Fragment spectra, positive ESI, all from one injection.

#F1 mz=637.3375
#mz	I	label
129.1022	100	C6H13N2O+
120.0808	40	C8H10N+
84.0809	34	C5H10N+
637.3336	15	C30H49N6O7S+ (precursor)
506.2438	12	C24H36N5O5S+
289.1001	9	C15H17N2O2S+
488.2323	9	C24H34N5O4S+
86.0965	7	C5H12N+
155.1176	6	C8H15N2O+
417.1952	6
276.1696	5
173.1285	5	C8H17N2O2+
331.2340	4	C15H31N4O4+
435.2046	3
146.1176	3
286.1545	3
182.1287	3
310.2124	2
261.1045	2
197.1283	2
104.0526	2
211.1441	2
What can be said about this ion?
Ion C30H49N6O7S+, likely [M+H]+ of C30H48N6O7S; structure open. Elutes at 179 s.

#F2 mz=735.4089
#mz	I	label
245.1284	100	C14H17N2O2+
217.1340	95	C13H17N2O+
360.1921	51	C19H26N3O4+
86.0965	49	C5H12N+
136.0763	46	C8H10NO+
185.1652	35	C10H21N2O+
120.0808	34	C8H10N+
116.0707	31	C5H10NO2+
263.1396	14	C14H19N2O3+
213.1601	11	C11H21N2O2+
261.1236	10	C14H17N2O3+
523.2532	9	C23H35N6O8+
84.0808	8	C5H10N+
183.1485	7	C10H19N2O+
702.8718	7
178.0841	7
711.2164	7
293.9604	6
698.3445	6
262.8123	6
194.1524	5
169.0598	5
What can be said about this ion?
Tentatively CC(C)CC(N)C(=O)NC(C(=O)NC(Cc1ccc(O)cc1)C(=O)N1CCCC1C(=O)NC(Cc1ccccc1)C(=O)N1CCCC1C(=O)O)C(C)C or a related isomer (C39H54N6O8, [M+H]+). Class: Polypeptides. Elutes at 184 s.
Chance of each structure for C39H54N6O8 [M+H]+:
- CC(C)CC(N)C(=O)NC(C(=O)NC(Cc1ccc(O)cc1)C(=O)N1CCCC1C(=O)NC(Cc1ccccc1)C(=O)N1CCCC1C(=O)O)C(C)C 0.50
- not listed 0.50

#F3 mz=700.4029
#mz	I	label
473.2760	100	C25H37N4O5+
86.0965	39	C5H12N+
183.1490	33	C10H19N2O+
326.2068	31	C16H28N3O4+
211.1437	26	C11H19N2O2+
229.1545	22	C11H21N2O3+
325.1853	16	C14H29O8+
200.1391	14	C9H18N3O2+
126.0551	12	C6H8NO2+
308.1956	12	C14H24N6O2+•
376.2231	9
120.0806	8	C8H10N+
279.1705	5	C15H23N2O3+
195.1127	4	C10H15N2O2+
98.0599	3
212.1032	3
166.0855	3
308.1627	3
228.1334	3
84.0445	3
217.1331	3
262.1200	3
Annotation?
Tentative composition C35H54N7O8+. This spectrum alone may not be enough to confirm it. Elutes at 185 s.

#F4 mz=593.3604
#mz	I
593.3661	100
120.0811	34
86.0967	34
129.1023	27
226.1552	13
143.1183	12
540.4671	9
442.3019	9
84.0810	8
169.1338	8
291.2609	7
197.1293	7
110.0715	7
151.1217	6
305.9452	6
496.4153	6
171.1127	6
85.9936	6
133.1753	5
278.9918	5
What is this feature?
By mass alone: 171.1127 C8H15N2O2+, 169.1338 C9H17N2O+, 143.1183 C7H15N2O+, 129.1023 C6H13N2O+, 120.0811 C8H10N+, 110.0715 C5H8N3+, 86.0967 C5H12N+, 84.0810 C5H10N+. Elutes at 186 s.

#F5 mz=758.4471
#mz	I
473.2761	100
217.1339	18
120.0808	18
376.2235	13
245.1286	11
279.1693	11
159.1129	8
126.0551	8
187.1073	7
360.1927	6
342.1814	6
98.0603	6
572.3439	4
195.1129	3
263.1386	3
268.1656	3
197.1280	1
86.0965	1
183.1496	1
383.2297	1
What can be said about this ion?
By mass alone: 159.1129 C7H15N2O2+, 126.0551 C6H8NO2+, 120.0808 C8H10N+, 98.0603 C5H8NO+. Elutes at 192 s.

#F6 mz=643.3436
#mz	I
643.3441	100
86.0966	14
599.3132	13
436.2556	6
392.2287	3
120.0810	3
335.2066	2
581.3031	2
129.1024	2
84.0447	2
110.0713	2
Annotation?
By mass alone: 129.1024 C6H13N2O+, 120.0810 C8H10N+, 110.0713 C5H8N3+, 86.0966 C5H12N+, 84.0447 C4H6NO+. Elutes at 197 s.

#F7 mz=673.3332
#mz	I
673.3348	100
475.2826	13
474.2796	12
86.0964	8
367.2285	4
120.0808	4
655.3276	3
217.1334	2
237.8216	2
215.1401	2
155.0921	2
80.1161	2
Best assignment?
By mass alone: 120.0808 C8H10N+, 86.0964 C5H12N+. Elutes at 199 s.

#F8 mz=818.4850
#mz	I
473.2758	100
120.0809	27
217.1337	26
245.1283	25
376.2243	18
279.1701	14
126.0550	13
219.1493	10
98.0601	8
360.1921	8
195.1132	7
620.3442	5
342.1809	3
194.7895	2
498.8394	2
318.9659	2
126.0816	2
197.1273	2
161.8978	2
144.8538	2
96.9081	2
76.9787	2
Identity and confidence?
By mass alone: 126.0550 C6H8NO2+, 120.0809 C8H10N+, 98.0601 C5H8NO+. Elutes at 215 s.

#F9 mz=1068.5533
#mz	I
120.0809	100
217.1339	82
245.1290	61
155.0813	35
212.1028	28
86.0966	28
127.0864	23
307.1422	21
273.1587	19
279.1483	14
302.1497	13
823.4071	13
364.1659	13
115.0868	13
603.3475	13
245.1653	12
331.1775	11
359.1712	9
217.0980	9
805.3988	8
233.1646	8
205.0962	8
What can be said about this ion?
By mass alone: 155.0813 C7H11N2O2+, 127.0864 C6H11N2O+, 120.0809 C8H10N+, 115.0868 C5H11N2O+, 86.0966 C5H12N+. Elutes at 218 s.

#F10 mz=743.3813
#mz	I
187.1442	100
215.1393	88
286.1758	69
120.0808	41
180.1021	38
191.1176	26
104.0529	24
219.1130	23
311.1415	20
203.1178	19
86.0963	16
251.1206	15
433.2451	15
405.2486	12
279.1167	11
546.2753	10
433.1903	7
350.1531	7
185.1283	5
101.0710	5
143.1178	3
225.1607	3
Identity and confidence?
By mass alone: 120.0808 C8H10N+, 101.0710 C4H9N2O+, 86.0963 C5H12N+. Elutes at 225 s.

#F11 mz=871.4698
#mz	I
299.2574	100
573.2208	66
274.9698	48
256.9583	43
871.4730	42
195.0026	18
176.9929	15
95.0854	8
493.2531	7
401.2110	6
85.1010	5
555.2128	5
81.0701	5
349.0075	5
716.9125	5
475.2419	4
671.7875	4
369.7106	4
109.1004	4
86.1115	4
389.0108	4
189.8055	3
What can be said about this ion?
By mass alone: 95.0854 C7H11+, 85.1010 C6H13+. Elutes at 252 s.

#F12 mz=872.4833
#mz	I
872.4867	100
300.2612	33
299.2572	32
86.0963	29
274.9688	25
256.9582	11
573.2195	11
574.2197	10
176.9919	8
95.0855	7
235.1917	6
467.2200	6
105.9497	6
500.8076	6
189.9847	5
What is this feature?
By mass alone: 95.0855 C7H11+, 86.0963 C5H12N+. Elutes at 257 s.

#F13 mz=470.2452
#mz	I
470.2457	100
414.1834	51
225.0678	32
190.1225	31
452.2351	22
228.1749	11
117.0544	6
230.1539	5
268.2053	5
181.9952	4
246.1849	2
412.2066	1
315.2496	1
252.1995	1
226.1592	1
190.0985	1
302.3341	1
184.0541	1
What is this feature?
Mass differences fit H2O to 452.2351, C4H8 to 414.1834. By mass alone: 117.0544 C5H9O3+. Elutes at 269 s.

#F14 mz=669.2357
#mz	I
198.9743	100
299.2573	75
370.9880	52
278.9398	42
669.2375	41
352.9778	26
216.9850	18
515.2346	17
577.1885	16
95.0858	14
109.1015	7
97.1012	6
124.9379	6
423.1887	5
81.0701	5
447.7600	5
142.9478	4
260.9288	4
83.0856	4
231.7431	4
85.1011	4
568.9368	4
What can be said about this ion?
By mass alone: 109.1015 C8H13+, 97.1012 C7H13+, 95.0858 C7H11+. Elutes at 271 s.

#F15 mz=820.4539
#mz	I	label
299.2571	100	C18H35O3+
317.2696	39	C18H37O4+
85.0285	36	C4H5O2+
145.0495	25	C6H9O4+
127.0387	10	C6H7O3+
95.0852	6	C7H11+
483.0323	6
Identity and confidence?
Tentative composition C36H70NO19+. Elutes at 280 s.

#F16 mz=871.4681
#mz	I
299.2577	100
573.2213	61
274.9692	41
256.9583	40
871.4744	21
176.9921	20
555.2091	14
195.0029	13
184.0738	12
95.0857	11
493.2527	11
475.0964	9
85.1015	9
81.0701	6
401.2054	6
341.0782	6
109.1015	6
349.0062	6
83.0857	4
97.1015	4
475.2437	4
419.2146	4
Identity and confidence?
By mass alone: 109.1015 C8H13+, 95.0857 C7H11+, 85.1015 C6H13+, 81.0701 C6H9+. Elutes at 282 s.

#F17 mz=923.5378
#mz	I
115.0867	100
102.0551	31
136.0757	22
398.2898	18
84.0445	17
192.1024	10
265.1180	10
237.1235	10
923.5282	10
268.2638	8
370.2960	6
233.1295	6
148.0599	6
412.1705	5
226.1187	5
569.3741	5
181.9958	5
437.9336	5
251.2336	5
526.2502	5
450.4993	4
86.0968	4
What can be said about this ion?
By mass alone: 136.0757 C8H10NO+, 115.0867 C5H11N2O+, 102.0551 C4H8NO2+, 84.0445 C4H6NO+. Elutes at 284 s.

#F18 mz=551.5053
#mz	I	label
551.5031	100	C35H67O4+ (precursor)
95.0856	45	C7H11+
81.0700	32	C6H9+
109.1012	28	C8H13+
83.0858	21	C6H11+
97.1012	21	C7H13+
85.1014	16	C6H13+
123.1167	15	C9H15+
111.1170	11	C8H15+
137.1323	8	C10H17+
447.3459	6
151.1482	3	C11H19+
125.1322	2	C9H17+
384.6662	2
243.7666	2
179.8763	1
170.8201	1
78.0857	1
169.8902	1
Annotation?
Tentative composition C35H67O4+. Class: Glycerolipids. Elutes at 284 s.

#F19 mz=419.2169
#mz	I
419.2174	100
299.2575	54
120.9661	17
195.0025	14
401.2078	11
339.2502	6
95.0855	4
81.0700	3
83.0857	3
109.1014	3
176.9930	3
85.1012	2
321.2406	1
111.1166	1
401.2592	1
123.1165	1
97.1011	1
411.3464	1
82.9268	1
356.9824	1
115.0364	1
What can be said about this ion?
Ion formula C18H37NaO7P+; adduct and structure open. Elutes at 299 s.

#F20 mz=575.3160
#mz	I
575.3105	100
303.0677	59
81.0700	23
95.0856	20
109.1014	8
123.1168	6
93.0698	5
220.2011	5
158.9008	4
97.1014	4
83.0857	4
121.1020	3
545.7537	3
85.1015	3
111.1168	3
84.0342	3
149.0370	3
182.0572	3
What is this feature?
By mass alone: 123.1168 C9H15+, 111.1168 C8H15+, 109.1014 C8H13+, 97.1014 C7H13+, 95.0856 C7H11+, 93.0698 C7H9+, 85.1015 C6H13+, 83.0857 C6H11+, 81.0700 C6H9+. Elutes at 319 s.

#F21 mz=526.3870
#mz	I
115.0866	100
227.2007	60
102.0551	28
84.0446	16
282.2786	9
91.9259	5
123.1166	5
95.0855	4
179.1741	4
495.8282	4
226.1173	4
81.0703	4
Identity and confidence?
By mass alone: 115.0866 C5H11N2O+, 102.0551 C4H8NO2+, 84.0446 C4H6NO+. Elutes at 320 s.

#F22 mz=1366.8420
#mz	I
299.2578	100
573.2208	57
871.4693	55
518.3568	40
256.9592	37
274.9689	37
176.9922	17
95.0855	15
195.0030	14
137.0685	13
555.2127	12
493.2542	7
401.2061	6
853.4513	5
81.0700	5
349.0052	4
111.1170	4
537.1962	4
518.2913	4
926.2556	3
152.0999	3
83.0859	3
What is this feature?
By mass alone: 95.0855 C7H11+, 81.0700 C6H9+. Elutes at 323 s.

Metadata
Organism: Bacillus subtilis
Acquired on: Q-Exactive
Study: SystemWide MS course MZmine-GNPS tutorial Test Data
